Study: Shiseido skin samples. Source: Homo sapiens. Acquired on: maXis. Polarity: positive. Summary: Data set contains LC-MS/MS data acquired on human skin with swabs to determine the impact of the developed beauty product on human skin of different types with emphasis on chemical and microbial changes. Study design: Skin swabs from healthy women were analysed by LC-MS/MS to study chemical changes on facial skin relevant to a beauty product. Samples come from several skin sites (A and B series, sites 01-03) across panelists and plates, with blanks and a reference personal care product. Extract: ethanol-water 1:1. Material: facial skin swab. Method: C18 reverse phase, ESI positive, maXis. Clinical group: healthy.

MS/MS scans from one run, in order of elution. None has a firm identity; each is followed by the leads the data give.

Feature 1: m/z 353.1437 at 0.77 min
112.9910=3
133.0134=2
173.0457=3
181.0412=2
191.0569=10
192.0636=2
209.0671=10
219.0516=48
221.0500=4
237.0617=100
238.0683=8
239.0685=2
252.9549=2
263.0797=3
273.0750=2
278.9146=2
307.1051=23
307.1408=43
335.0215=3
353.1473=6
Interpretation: Mass differences fit CH2O2 to 307.1408. Formula candidates: C15H21N4O6+, score 0.09.

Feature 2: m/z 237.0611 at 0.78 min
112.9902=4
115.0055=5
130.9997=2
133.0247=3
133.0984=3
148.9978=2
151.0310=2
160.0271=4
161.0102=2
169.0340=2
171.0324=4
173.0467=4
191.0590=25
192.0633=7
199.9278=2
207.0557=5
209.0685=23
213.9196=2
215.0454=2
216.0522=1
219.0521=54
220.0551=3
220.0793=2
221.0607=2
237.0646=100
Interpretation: Reads as metal adduct ion. Confidence 0.87.

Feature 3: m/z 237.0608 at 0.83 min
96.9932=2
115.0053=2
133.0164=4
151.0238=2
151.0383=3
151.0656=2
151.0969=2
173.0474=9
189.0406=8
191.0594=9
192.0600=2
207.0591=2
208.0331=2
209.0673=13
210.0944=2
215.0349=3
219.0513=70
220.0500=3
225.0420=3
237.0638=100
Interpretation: Mass differences fit H2O to 219.0513, CO to 209.0673. Formula candidates: C8H13O8+, score 0.85; C9H9N4O4+, score 0.11. Top candidate: [M+H]+ of C8H12O8. Under C8H13O8+: assigned ions: 219.0513 C8H11O7+, 209.0673 C7H13O7+, 189.0406 C7H9O6+.

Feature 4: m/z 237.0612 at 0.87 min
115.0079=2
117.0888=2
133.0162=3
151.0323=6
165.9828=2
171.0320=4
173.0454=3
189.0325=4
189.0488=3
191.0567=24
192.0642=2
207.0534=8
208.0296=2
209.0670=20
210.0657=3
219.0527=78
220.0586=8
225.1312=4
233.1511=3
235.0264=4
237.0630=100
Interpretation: Reads as metal adduct ion. A better scan would help confirm this. Confidence 0.79.

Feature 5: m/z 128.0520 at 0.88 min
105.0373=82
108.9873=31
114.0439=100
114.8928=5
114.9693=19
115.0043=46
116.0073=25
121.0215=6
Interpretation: Tentative composition C6H10NS+. A better scan would help confirm this. Some main peaks are unassigned, so the spectrum may be mixed.

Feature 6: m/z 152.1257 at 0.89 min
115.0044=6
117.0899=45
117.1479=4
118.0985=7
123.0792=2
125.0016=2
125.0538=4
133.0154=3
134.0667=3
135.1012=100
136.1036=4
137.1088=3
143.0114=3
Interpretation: Not annotated.

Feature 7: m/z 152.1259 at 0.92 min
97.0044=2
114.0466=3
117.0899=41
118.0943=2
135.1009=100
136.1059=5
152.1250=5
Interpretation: Mass differences fit H2O + NH3 to 117.0899. Fragments with one fitting formula: 135.1009 C6H15O3+.

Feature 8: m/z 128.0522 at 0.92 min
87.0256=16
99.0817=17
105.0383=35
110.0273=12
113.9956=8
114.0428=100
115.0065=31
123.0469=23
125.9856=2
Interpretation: The ion is C6H10NS+. A better scan would help confirm this. Some main peaks are unassigned, so the spectrum may be mixed.
